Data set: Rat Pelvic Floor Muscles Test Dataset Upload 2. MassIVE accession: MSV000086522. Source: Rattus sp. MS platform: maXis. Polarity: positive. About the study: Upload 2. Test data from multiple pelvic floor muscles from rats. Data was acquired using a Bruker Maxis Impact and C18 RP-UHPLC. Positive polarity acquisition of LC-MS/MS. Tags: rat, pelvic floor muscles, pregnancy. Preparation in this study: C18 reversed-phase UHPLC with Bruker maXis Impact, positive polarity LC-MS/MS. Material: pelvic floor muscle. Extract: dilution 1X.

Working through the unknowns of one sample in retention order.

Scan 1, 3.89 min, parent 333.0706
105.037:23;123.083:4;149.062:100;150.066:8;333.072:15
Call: Ranked ion formulas (unconfirmed): C16H17N2O2S2+ 0.37.

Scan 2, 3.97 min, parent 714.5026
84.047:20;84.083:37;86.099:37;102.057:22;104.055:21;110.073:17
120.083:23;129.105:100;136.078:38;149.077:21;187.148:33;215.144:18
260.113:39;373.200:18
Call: Tentative composition C39H73NO8P+. The call may need more than this one scan. Some main peaks are unassigned, so the spectrum may be mixed.

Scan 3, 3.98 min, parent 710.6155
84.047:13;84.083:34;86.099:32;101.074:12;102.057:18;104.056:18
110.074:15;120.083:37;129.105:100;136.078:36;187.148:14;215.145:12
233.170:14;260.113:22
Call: No annotation.

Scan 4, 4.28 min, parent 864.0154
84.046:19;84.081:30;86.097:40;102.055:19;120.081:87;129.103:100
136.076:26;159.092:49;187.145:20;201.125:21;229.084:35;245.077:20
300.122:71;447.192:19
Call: Low-mass fragments fit 102.055 C4H8NO2+, 86.097 C5H12N+, 84.081 C5H10N+.

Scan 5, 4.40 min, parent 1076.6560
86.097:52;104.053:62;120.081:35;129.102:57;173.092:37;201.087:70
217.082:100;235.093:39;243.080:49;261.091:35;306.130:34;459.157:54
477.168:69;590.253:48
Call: Low-mass fragments fit 86.097 C5H12N+.

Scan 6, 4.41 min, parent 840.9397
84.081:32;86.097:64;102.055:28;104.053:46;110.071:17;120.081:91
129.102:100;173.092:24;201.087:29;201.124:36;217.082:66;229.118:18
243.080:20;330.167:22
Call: Low-mass fragments fit 102.055 C4H8NO2+, 86.097 C5H12N+, 84.081 C5H10N+.

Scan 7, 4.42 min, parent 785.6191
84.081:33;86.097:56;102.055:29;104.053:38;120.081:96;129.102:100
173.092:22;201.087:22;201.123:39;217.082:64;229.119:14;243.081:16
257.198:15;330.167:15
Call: Low-mass fragments fit 102.055 C4H8NO2+, 86.097 C5H12N+, 84.081 C5H10N+.

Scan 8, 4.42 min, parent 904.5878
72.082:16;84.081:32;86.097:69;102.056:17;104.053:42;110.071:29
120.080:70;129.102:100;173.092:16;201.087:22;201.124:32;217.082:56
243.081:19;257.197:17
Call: Low-mass fragments fit 86.097 C5H12N+, 84.081 C5H10N+.
